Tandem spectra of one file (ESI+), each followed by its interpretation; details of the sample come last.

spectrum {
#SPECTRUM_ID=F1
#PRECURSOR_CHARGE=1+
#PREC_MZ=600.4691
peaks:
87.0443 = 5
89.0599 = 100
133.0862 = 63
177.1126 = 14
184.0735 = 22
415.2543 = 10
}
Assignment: Likely Polidocanol, CCCCCCCCCCCCOCCOCCOCCOCCOCCOCCOCCOCCOCCO or a close isomer (C30H62O10, [M+NH4]+). Likely class: Organooxygen compounds. (p = 0.84). Eluted at 417 s.
Candidates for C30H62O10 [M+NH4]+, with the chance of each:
Polidocanol, CCCCCCCCCCCCOCCOCCOCCOCCOCCOCCOCCOCCOCCO: 0.84
something else: 0.16
Peaks:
m/z 415.2543 C18H39O10+
m/z 184.0735 C9H12O4+•
m/z 177.1126 C8H17O4+
m/z 133.0862 C6H13O3+
m/z 89.0599 C4H9O2+
m/z 87.0443 C4H7O2+

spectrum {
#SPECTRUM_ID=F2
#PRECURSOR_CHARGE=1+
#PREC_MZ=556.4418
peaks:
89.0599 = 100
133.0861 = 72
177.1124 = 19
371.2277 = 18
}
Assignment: Likely Octaethylene glycol monododecyl ether, CCCCCCCCCCCCOCCOCCOCCOCCOCCOCCOCCOCCO or a close isomer (C28H58O9, [M+NH4]+). Likely class: Organooxygen compounds. (p = 0.74). Eluted at 417 s.
Candidates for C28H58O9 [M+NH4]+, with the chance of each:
Octaethylene glycol monododecyl ether, CCCCCCCCCCCCOCCOCCOCCOCCOCCOCCOCCOCCO: 0.74
something else: 0.26
Peaks:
m/z 371.2277 C16H35O9+
m/z 177.1124 C8H17O4+
m/z 133.0861 C6H13O3+
m/z 89.0599 C4H9O2+

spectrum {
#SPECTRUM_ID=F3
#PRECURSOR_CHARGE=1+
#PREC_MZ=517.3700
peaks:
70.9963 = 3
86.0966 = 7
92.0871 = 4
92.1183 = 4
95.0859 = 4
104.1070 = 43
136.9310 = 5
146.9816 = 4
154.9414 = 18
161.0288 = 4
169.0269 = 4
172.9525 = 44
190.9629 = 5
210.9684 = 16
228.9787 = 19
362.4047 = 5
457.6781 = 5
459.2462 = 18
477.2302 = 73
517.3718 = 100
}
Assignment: Best ion formula, uncertain: C26H54NaO8+. Another ion of the same compound would help confirm this. Some main peaks are unassigned, so the spectrum may be mixed. Eluted at 421 s.

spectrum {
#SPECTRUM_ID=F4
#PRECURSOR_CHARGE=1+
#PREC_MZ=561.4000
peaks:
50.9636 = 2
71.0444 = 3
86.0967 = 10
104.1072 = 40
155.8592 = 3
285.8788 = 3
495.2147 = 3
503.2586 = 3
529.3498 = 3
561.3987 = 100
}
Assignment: Fragments with one fitting formula: 104.1072 C5H14NO+, 86.0967 C5H12N+. Often a marker: 104.1072 (choline), 86.0967 (leucine or isoleucine immonium); isomers are possible. Eluted at 419 s.

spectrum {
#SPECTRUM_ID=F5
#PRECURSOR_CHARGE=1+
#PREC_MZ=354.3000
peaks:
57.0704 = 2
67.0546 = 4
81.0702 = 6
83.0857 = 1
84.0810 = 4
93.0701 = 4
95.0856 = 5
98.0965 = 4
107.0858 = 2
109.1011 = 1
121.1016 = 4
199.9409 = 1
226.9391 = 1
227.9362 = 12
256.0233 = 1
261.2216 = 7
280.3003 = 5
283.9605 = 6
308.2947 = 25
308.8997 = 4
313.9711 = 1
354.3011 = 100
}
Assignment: Ion C21H40NO3+, likely [M+H]+ of C21H39NO3; structure open. (p = 0.85). Eluted at 418 s.
Peaks:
m/z 354.3011 C21H40NO3+ (precursor)
m/z 308.2947 C20H38NO+ (CH2O2 lost)
m/z 280.3003 C19H38N+ (C2H2O3 lost)
m/z 261.2216 C18H29O+ (C3H11NO2 lost)
m/z 121.1016 C9H13+
m/z 109.1011 C8H13+
m/z 107.0858 C8H11+
m/z 98.0965 C6H12N+
m/z 95.0856 C7H11+
m/z 93.0701 C7H9+
m/z 84.0810 C5H10N+
m/z 83.0857 C6H11+
m/z 81.0702 C6H9+
m/z 67.0546 C5H7+
m/z 57.0704 C4H9+

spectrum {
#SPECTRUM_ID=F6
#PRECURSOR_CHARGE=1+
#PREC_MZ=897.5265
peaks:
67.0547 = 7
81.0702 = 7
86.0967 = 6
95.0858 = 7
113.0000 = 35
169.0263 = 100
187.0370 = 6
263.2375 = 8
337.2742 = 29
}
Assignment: Best ion formula, uncertain: C44H83O14P2+. Another ion of the same compound would help confirm this. (p = 0.71). Eluted at 422 s.
Peaks:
m/z 337.2742 C21H37O3+
m/z 263.2375 C18H31O+
m/z 187.0370 C4H12O6P+
m/z 169.0263 C4H10O5P+
m/z 113.0000 CH6O4P+
m/z 95.0858 C7H11+
m/z 81.0702 C6H9+
m/z 67.0547 C5H7+

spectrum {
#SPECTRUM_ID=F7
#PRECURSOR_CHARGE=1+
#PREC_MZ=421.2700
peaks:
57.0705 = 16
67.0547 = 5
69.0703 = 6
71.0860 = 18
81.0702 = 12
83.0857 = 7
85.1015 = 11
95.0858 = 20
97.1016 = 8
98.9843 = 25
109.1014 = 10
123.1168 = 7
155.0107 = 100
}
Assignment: Best ion formula, uncertain: C21H42O6P+. Likely class: Glycerophospholipids. (p = 0.74). Eluted at 409 s.
Candidates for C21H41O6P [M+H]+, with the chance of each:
CPA(18:0/0:0), CCCCCCCCCCCCCCCCCC(=O)OCC1COP(=O)(O)O1: 0.41
something else: 0.59
Peaks:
m/z 155.0107 C3H8O5P+
m/z 123.1168 C9H15+
m/z 109.1014 C8H13+
m/z 98.9843 H4O4P+
m/z 97.1016 C7H13+
m/z 95.0858 C7H11+
m/z 85.1015 C6H13+
m/z 83.0857 C6H11+
m/z 81.0702 C6H9+
m/z 71.0860 C5H11+
m/z 69.0703 C5H9+
m/z 67.0547 C5H7+
m/z 57.0705 C4H9+

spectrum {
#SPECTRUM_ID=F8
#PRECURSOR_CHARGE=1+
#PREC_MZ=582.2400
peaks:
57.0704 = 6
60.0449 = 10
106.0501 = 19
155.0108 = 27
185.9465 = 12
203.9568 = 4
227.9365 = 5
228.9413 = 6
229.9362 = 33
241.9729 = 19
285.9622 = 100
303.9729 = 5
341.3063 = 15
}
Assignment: Fragments with one fitting formula: 106.0501 C3H8NO3+, 60.0449 C2H6NO+, 57.0704 C4H9+. Eluted at 419 s.

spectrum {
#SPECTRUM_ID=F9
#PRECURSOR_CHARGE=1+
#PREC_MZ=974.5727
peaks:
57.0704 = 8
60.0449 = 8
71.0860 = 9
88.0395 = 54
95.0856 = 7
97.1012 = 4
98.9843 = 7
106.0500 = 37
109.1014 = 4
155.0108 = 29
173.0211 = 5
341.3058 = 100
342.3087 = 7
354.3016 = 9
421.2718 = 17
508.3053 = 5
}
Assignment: Fragments with one fitting formula: 106.0500 C3H8NO3+, 95.0856 C7H11+, 88.0395 C3H6NO2+, 71.0860 C5H11+, 60.0449 C2H6NO+, 57.0704 C4H9+. Eluted at 419 s.

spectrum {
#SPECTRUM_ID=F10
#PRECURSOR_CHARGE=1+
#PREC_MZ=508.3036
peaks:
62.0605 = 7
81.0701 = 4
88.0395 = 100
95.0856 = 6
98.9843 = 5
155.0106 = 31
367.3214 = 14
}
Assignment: Best ion formula, uncertain: C24H47NO8P+. Likely class: Glycerophospholipids. (p = 0.81). Eluted at 416 s.
Peaks:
m/z 367.3214 C23H43O3+
m/z 155.0106 C3H8O5P+
m/z 98.9843 H4O4P+
m/z 95.0856 C7H11+
m/z 88.0395 C3H6NO2+
m/z 81.0701 C6H9+
m/z 62.0605 C2H8NO+

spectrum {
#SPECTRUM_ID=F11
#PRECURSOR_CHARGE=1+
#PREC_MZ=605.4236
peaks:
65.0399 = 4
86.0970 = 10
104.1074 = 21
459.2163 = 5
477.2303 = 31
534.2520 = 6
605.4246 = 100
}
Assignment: Best ion formula, uncertain: C35H58N4NaOS+. This scan alone may not settle the call. Eluted at 416 s.

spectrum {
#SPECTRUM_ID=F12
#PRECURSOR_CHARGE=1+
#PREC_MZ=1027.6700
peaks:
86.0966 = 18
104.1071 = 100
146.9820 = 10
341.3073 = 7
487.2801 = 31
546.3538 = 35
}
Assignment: Fragments with one fitting formula: 104.1071 C5H14NO+, 86.0966 C5H12N+. Often a marker: 104.1071 (choline), 86.0966 (leucine or isoleucine immonium); isomers are possible. Eluted at 412 s.

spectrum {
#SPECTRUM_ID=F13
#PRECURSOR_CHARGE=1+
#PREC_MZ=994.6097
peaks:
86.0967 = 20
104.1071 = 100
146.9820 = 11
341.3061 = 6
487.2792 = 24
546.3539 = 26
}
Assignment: Fragments with one fitting formula: 104.1071 C5H14NO+, 86.0967 C5H12N+. Often a marker: 104.1071 (choline), 86.0967 (leucine or isoleucine immonium); isomers are possible. Eluted at 420 s.

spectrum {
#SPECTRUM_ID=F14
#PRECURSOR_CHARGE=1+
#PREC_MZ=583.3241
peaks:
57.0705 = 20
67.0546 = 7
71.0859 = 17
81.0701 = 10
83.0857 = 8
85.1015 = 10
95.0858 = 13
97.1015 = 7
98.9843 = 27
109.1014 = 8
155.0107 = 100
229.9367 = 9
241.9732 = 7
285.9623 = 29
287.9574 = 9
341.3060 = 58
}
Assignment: Likely the lipid LPI 18:0 (C27H53O12P, [M+H-H2O]+). This scan alone may not settle the call. (p = 0.76). Eluted at 422 s.
Peaks:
m/z 341.3060 C21H41O3+
m/z 155.0107 C3H8O5P+
m/z 109.1014 C8H13+
m/z 98.9843 H4O4P+
m/z 97.1015 C7H13+
m/z 95.0858 C7H11+
m/z 85.1015 C6H13+
m/z 83.0857 C6H11+
m/z 81.0701 C6H9+
m/z 71.0859 C5H11+
m/z 67.0546 C5H7+
m/z 57.0705 C4H9+

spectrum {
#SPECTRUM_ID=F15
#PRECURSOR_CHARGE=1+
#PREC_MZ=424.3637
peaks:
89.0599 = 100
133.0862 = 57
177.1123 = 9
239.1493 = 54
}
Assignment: Likely Laureth-5, CCCCCCCCCCCCOCCOCCOCCOCCOCCO or a close isomer (C22H46O6, [M+NH4]+). Likely class: Organooxygen compounds. (p = 0.78). Eluted at 421 s.
Candidates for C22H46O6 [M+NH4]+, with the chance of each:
Laureth-5, CCCCCCCCCCCCOCCOCCOCCOCCOCCO: 0.49
CCCCCCCCCCC(C)OCCOCCOCCOCCOCCO: 0.17
CCCCCCCCCC(CC)OCCOCCOCCOCCOCCO: 0.09
CCCCCCCC(CCCC)OCCOCCOCCOCCOCCO: 0.04
something else: 0.21
Peaks:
m/z 239.1493 C10H23O6+

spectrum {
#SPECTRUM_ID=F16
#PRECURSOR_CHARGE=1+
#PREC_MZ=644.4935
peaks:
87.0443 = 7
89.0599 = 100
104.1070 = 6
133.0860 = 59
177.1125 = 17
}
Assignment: Ion C32H70NO11+, likely [M+NH4]+ of C32H66O11; structure open. Likely class: Organooxygen compounds. (p = 0.89). Eluted at 415 s.
Candidates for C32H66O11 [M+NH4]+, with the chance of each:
CCCCCCCCCCCCOCCOCCOCCOCCOCCOCCOCCOCCOCCOCCO: 0.37
CC(C)CC(C)CC(CC(C)C)OCCOCCOCCOCCOCCOCCOCCOCCOCCOCCO: 0.06
CCCCCCCCCCC(C)OCCOCCOCCOCCOCCOCCOCCOCCOCCOCCO (in silico): 0.04
something else: 0.53
Peaks:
m/z 177.1125 C8H17O4+
m/z 133.0860 C6H13O3+
m/z 89.0599 C4H9O2+
m/z 87.0443 C4H7O2+

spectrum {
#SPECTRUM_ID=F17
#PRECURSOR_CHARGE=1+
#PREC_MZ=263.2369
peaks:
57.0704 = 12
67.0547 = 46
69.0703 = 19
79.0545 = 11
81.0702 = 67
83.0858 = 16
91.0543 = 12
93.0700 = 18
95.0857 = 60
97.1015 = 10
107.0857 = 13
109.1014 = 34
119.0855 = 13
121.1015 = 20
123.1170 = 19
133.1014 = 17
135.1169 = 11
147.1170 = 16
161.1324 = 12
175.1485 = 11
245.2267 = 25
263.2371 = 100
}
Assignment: Ion formula C18H31O+; adduct and structure open. Likely class: Fatty Acyls. (p = 1.00). Eluted at 419 s.
Peaks:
m/z 263.2371 C18H31O+ (precursor)
m/z 245.2267 C18H29+ (H2O lost)
m/z 175.1485 C13H19+ (C5H12O lost)
m/z 161.1324 C12H17+
m/z 147.1170 C11H15+
m/z 135.1169 C10H15+
m/z 133.1014 C10H13+
m/z 123.1170 C9H15+
m/z 121.1015 C9H13+
m/z 119.0855 C9H11+
m/z 109.1014 C8H13+
m/z 107.0857 C8H11+
m/z 97.1015 C7H13+
m/z 95.0857 C7H11+
m/z 93.0700 C7H9+
m/z 91.0543 C7H7+
m/z 83.0858 C6H11+
m/z 81.0702 C6H9+
m/z 79.0545 C6H7+
m/z 69.0703 C5H9+
m/z 67.0547 C5H7+
m/z 57.0704 C4H9+

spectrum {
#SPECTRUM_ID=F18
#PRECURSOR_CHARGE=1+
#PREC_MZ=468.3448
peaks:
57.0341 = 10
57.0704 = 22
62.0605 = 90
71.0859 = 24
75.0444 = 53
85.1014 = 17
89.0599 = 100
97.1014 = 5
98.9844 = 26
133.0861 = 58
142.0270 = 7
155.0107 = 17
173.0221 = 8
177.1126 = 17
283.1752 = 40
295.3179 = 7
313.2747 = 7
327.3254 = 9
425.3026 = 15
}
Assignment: Tentatively the lipid LPE O-18:0 (C23H50NO6P, [M+H]+). (p = 0.58). Eluted at 418 s.
Peaks:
m/z 425.3026 C21H46O6P+ (C2H5N lost)
m/z 327.3254 C21H43O2+
m/z 313.2747 C19H37O3+
m/z 173.0221 C3H10O6P+
m/z 155.0107 C3H8O5P+
m/z 142.0270 C2H9NO4P+
m/z 98.9844 H4O4P+
m/z 97.1014 C7H13+
m/z 85.1014 C6H13+
m/z 75.0444 C3H7O2+
m/z 71.0859 C5H11+
m/z 62.0605 C2H8NO+
m/z 57.0704 C4H9+
m/z 57.0341 C3H5O+

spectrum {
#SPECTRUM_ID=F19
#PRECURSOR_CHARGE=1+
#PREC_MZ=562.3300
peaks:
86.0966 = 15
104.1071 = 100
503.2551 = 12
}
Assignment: Tentatively the lipid LPC 18:0 (C26H54NO7P, [M+K]+). (p = 0.56). Eluted at 415 s.
Peaks:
m/z 503.2551 C23H45KO7P+ (C3H9N lost)
m/z 104.1071 C5H14NO+
m/z 86.0966 C5H12N+

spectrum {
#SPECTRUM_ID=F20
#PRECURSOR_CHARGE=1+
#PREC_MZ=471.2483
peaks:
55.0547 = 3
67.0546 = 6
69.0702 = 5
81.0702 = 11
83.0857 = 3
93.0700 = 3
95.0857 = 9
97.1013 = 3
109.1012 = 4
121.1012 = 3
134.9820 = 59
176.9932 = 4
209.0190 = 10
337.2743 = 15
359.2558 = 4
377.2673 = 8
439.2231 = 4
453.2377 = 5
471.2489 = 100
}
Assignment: Tentatively CCCCCC=CCC=CCCCCCCCC(=O)OCC(O)COP(=O)(O)OC or a related isomer (C22H41O7P, [M+Na]+). Likely class: Glycerophospholipids. (p = 0.56). Eluted at 417 s.
Candidates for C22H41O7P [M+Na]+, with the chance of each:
CCCCCC=CCC=CCCCCCCCC(=O)OCC(O)COP(=O)(O)OC: 0.56
CCCCCC=CCC=CCCCCCCCC(=O)OC(CO)COP(=O)(O)OC (in silico): 0.04
something else: 0.40
Peaks:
m/z 471.2489 C22H41NaO7P+ (precursor)
m/z 453.2377 C22H39NaO6P+ (H2O lost)
m/z 439.2231 C21H37NaO6P+ (CH4O lost)
m/z 377.2673 C21H38NaO4+ (CH3O3P lost)
m/z 359.2558 C21H36NaO3+
m/z 337.2743 C21H37O3+
m/z 209.0190 C4H11NaO6P+
m/z 176.9932 C3H7NaO5P+
m/z 134.9820 CH5NaO4P+
m/z 121.1012 C9H13+
m/z 109.1012 C8H13+
m/z 97.1013 C7H13+
m/z 95.0857 C7H11+
m/z 93.0700 C7H9+
m/z 83.0857 C6H11+
m/z 81.0702 C6H9+
m/z 69.0702 C5H9+
m/z 67.0546 C5H7+
m/z 55.0547 C4H7+

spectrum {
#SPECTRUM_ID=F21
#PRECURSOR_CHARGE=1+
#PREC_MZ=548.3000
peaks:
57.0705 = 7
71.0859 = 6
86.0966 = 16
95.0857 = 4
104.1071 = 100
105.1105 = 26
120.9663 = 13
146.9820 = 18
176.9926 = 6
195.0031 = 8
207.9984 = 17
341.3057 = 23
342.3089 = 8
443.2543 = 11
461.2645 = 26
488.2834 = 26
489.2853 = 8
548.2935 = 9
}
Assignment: Fragments with one fitting formula: 104.1071 C5H14NO+, 86.0966 C5H12N+, 71.0859 C5H11+, 57.0705 C4H9+. Often a marker: 104.1071 (choline); isomers are possible. Eluted at 416 s.

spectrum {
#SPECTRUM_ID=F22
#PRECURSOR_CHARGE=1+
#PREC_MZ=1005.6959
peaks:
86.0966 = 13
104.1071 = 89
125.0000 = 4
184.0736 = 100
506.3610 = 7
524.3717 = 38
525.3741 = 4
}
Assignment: Fragments with one fitting formula: 104.1071 C5H14NO+, 86.0966 C5H12N+. Often a marker: 104.1071 (choline); isomers are possible. Eluted at 412 s.

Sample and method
Organism: Mus musculus
Instrument: Q Exactive
Preparation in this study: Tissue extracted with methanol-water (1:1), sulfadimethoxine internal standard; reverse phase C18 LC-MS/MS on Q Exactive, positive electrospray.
Extract: methanol-water (1:1)
Method: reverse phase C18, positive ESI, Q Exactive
Dataset: ABX 3D Mouse Plates 1-16
Tags: 3DMouse
Repository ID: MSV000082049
